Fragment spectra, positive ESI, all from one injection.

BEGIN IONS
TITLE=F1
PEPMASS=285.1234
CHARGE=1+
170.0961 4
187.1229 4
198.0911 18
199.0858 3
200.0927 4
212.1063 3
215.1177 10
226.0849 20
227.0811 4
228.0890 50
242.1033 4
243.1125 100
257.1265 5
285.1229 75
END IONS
Likely formula C16H16N2O3 ([M+H]+, ion C16H17N2O3+). RT = 503 s

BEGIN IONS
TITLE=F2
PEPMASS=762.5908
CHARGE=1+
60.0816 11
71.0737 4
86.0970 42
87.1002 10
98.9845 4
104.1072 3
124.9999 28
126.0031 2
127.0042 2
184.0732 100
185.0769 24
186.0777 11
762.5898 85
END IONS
Best ion formula, uncertain: C42H83NO8P+. What was isolated is the M+2 isotope of that ion. Confidence 0.61. RT = 537 s

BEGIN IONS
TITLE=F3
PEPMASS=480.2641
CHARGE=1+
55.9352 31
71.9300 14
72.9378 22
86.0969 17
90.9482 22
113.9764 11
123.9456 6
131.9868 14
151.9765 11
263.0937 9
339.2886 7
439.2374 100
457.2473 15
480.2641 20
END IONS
Fragments with one fitting formula: 86.0969 C5H12N+. RT = 634 s

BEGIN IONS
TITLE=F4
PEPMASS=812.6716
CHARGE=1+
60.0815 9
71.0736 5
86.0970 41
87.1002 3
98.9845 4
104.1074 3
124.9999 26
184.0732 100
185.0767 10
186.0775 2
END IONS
Probably SM 42:3;O2, C47H91N2O6P, as [M+H]+. What was isolated is the M+1 isotope of that ion. Confidence 0.71. RT = 642 s

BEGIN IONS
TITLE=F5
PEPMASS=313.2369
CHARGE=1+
55.0550 10 C4H7+
57.0706 9 C4H9+
67.0549 19 C5H7+
69.0705 9 C5H9+
79.0547 17 C6H7+
81.0704 19 C6H9+
91.0547 9 C7H7+
93.0703 24 C7H9+
95.0859 16 C7H11+
107.0857 15 C8H11+
121.1012 29 C9H13+
135.1167 18 C10H15+
277.2158 100
295.2260 26
END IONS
Composition C18H33O4+; not identified further. Confidence 1.00. RT = 663 s

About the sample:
Organism or sample type: Homo sapiens
Study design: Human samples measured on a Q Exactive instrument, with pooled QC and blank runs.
Method: Q Exactive
Data set: data grenoble-08-06-2020-blabla
Keywords: chu
